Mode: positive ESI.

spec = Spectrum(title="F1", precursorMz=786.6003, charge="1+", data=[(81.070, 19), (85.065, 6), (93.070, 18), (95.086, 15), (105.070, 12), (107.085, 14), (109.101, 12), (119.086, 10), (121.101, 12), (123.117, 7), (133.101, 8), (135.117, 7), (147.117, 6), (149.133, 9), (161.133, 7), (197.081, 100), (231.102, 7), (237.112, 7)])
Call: Small ions: 161.133 C12H17+, 149.133 C11H17+, 147.117 C11H15+, 135.117 C10H15+, 133.101 C10H13+, 123.117 C9H15+, 119.086 C9H11+, 109.101 C8H13+, 107.085 C8H11+, 105.070 C8H9+, 95.086 C7H11+, 93.070 C7H9+, 85.065 C5H9O+, 81.070 C6H9+. Retention 12.5 min.

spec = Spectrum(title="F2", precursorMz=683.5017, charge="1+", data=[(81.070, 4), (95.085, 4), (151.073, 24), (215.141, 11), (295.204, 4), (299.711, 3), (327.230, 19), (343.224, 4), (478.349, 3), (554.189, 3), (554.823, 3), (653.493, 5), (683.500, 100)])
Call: Neutral losses: CH2O to 653.493. Small ions: 95.085 C7H11+, 81.070 C6H9+. Retention 12.7 min.

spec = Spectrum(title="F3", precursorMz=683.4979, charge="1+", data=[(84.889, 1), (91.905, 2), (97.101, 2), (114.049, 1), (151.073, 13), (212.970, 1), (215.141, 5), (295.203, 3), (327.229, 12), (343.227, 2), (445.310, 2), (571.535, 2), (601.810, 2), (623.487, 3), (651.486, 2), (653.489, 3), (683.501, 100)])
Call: Neutral losses: CH2O to 653.489. Small ions: 97.101 C7H13+. Retention 12.5 min.

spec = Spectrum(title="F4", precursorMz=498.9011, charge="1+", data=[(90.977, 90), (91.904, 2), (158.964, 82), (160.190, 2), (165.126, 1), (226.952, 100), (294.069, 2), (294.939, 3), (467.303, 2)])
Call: Probably not a sample metabolite as such: salt cluster ion, C7H3O10F6Na6+. (p = 0.96). Retention 12.7 min.

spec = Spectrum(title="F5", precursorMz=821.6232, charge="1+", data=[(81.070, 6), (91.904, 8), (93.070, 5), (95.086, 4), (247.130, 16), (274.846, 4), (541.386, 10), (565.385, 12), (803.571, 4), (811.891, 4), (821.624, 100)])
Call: Small ions: 95.086 C7H11+, 93.070 C7H9+, 81.070 C6H9+. Retention 12.8 min.

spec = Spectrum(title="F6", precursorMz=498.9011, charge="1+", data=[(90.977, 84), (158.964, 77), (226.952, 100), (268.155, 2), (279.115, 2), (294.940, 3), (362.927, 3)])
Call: Probably not a sample metabolite as such: salt cluster ion, C7H3O10F6Na6+. (p = 0.96). Retention 12.8 min.

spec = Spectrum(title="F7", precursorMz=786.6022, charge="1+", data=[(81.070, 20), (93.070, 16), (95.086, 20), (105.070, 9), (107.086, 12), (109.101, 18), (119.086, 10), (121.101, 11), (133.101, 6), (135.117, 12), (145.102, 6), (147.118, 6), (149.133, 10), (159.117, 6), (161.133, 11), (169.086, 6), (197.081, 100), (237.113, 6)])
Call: Small ions: 161.133 C12H17+, 159.117 C12H15+, 149.133 C11H17+, 147.118 C11H15+, 145.102 C11H13+, 135.117 C10H15+, 133.101 C10H13+, 119.086 C9H11+, 109.101 C8H13+, 107.086 C8H11+, 105.070 C8H9+, 95.086 C7H11+, 93.070 C7H9+, 81.070 C6H9+. Retention 12.6 min.

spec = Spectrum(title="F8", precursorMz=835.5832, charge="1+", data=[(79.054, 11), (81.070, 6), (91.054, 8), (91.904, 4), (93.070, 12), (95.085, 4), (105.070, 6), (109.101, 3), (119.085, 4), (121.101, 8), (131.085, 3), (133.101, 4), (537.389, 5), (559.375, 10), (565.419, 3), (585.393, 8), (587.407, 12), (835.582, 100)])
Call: Small ions: 133.101 C10H13+, 131.085 C10H11+, 119.085 C9H11+, 109.101 C8H13+, 105.070 C8H9+, 95.085 C7H11+, 93.070 C7H9+, 91.054 C7H7+, 81.070 C6H9+, 79.054 C6H7+. Retention 12.6 min.

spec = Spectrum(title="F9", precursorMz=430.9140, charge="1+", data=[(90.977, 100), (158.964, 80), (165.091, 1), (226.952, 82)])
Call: Probably not a sample metabolite as such: salt cluster ion, C6H6O12Na7+. (p = 0.84). Retention 12.9 min.

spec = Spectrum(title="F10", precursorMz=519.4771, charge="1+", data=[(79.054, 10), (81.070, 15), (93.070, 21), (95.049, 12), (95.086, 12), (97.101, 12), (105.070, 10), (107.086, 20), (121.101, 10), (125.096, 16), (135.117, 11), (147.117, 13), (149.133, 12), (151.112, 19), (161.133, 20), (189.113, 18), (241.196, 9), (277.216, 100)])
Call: Tentative formulas, best first: C34H63O3+ (95% of fragment height). If right, neutral C34H62O3, [M+H]+. Assuming C34H63O3+: assigned ions: 277.216 C18H29O2+, 241.196 C18H25+, 161.133 C12H17+, 151.112 C10H15O+, 149.133 C11H17+, 147.117 C11H15+, 135.117 C10H15+, 125.096 C8H13O+, 107.086 C8H11+, 105.070 C8H9+, 97.101 C7H13+, 95.086 C7H11+, 95.049 C6H7O+, 93.070 C7H9+, 81.070 C6H9+, 79.054 C6H7+. Retention 12.6 min.

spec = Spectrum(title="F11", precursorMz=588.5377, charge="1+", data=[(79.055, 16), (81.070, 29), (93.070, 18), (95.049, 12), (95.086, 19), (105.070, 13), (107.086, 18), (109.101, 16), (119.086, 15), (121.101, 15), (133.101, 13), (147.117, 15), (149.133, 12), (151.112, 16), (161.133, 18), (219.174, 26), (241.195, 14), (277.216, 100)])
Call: Tentative formulas, best first: C38H70NO3+ (100% of fragment height). Assuming C38H70NO3+: peaks explained: 277.216 C18H29O2+, 241.195 C18H25+, 219.174 C15H23O+, 161.133 C12H17+, 151.112 C10H15O+, 149.133 C11H17+, 147.117 C11H15+, 133.101 C10H13+, 119.086 C9H11+, 109.101 C8H13+, 107.086 C8H11+, 105.070 C8H9+, 95.086 C7H11+, 95.049 C6H7O+, 93.070 C7H9+, 81.070 C6H9+, 79.055 C6H7+. Retention 12.7 min.

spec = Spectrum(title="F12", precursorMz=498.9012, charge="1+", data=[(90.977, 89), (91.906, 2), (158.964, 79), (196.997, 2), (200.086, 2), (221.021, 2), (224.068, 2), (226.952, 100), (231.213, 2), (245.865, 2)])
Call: Probably not a sample metabolite as such: salt cluster ion, C7H3O10F6Na6+. (p = 0.96). Retention 12.6 min.

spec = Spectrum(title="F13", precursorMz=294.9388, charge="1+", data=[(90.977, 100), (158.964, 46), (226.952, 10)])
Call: Likely inorganic or metal-containing ion. (p = 0.80). Retention 12.9 min.

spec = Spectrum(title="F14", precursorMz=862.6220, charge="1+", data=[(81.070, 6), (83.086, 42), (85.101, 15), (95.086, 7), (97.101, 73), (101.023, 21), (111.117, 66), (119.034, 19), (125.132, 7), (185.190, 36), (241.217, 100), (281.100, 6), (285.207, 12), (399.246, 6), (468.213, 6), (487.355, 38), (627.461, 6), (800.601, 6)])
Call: Small ions: 125.132 C9H17+, 111.117 C8H15+, 101.023 C4H5O3+, 97.101 C7H13+, 95.086 C7H11+, 85.101 C6H13+, 83.086 C6H11+, 81.070 C6H9+. Retention 12.6 min.

spec = Spectrum(title="F15", precursorMz=564.5345, charge="1+", data=[(81.070, 4), (83.086, 2), (85.101, 4), (95.086, 5, "C7H11+"), (97.101, 2), (109.101, 3), (111.117, 1), (113.096, 5, "C7H13O+"), (121.101, 2), (123.117, 3), (135.117, 1), (139.112, 1), (141.127, 11, "C9H17O+"), (155.107, 100, "C9H15O2+"), (223.206, 18, "C15H27O+"), (251.201, 17, "C16H27O2+"), (269.212, 13, "C16H29O3+"), (312.327, 2)])
Call: Tentative composition C36H70NO3+. This scan alone may not settle the call. (p = 0.70). Retention 12.9 min.

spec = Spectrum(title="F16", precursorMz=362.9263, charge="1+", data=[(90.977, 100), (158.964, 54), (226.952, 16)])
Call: Probably not a sample metabolite as such: salt cluster ion, C5H5O10Na6+. (p = 0.94). Retention 12.6 min.

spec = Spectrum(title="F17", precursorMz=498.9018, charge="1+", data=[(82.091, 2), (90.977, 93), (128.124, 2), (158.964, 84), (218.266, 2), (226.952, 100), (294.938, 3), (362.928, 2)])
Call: Probably not a sample metabolite as such: salt cluster ion, C7H3O10F6Na6+. (p = 0.96). Retention 12.9 min.

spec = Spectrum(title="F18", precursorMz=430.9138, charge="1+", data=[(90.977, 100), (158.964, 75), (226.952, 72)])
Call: Probably not a sample metabolite as such: salt cluster ion, C6H6O12Na7+. (p = 0.84). Retention 12.8 min.

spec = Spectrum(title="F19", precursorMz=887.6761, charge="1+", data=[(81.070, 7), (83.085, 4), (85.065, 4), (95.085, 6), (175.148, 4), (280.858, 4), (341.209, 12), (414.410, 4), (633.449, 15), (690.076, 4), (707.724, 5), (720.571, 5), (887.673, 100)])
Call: Small ions: 95.085 C7H11+, 85.065 C5H9O+, 83.085 C6H11+, 81.070 C6H9+. Retention 12.9 min.

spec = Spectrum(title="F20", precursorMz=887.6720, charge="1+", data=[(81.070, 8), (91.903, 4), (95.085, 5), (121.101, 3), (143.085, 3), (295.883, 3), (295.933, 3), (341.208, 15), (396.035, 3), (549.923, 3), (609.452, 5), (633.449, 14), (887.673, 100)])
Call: Small ions: 95.085 C7H11+, 81.070 C6H9+. Retention 12.8 min.

spec = Spectrum(title="F21", precursorMz=861.6007, charge="1+", data=[(79.054, 9, "C6H7+"), (81.070, 5, "C6H9+"), (83.085, 3, "C6H11+"), (91.054, 12, "C7H7+"), (91.907, 4), (93.070, 10, "C7H9+"), (95.085, 7, "C7H11+"), (105.069, 8, "C8H9+"), (107.086, 4, "C8H11+"), (131.085, 4, "C10H11+"), (135.117, 3, "C10H15+"), (145.101, 3, "C11H13+"), (157.102, 3, "C12H13+"), (559.373, 11), (585.388, 4), (611.402, 9), (613.419, 6), (861.604, 100, "precursor")])
Call: Tentative composition C55H82NaO6+. Retention 12.8 min.

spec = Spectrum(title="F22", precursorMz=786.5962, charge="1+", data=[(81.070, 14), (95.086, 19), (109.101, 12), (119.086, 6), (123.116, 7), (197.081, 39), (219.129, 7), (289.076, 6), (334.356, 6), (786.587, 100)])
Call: Small ions: 123.116 C9H15+, 119.086 C9H11+, 109.101 C8H13+, 95.086 C7H11+, 81.070 C6H9+. Retention 12.7 min.

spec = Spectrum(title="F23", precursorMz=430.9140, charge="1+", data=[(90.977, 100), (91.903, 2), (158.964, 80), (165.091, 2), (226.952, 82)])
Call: Probably not a sample metabolite as such: salt cluster ion, C6H6O12Na7+. (p = 0.84). Retention 12.9 min.

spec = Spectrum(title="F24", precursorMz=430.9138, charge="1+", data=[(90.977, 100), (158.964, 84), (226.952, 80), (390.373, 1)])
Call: Probably not a sample metabolite as such: salt cluster ion, C6H6O12Na7+. (p = 0.84). Retention 12.6 min.

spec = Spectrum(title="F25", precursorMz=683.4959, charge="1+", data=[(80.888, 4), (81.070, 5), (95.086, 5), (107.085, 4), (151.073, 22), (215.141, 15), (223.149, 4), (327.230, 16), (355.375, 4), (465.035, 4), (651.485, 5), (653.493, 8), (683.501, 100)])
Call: Small ions: 107.085 C8H11+, 95.086 C7H11+, 81.070 C6H9+. Retention 12.7 min.

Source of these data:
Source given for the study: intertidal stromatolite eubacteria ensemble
Acquired on: Q Exactive
Preparation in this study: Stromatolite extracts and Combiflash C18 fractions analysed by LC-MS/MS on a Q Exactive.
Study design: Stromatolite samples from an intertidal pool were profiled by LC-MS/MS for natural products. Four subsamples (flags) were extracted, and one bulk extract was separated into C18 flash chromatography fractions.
Setting: intertidal pool
Data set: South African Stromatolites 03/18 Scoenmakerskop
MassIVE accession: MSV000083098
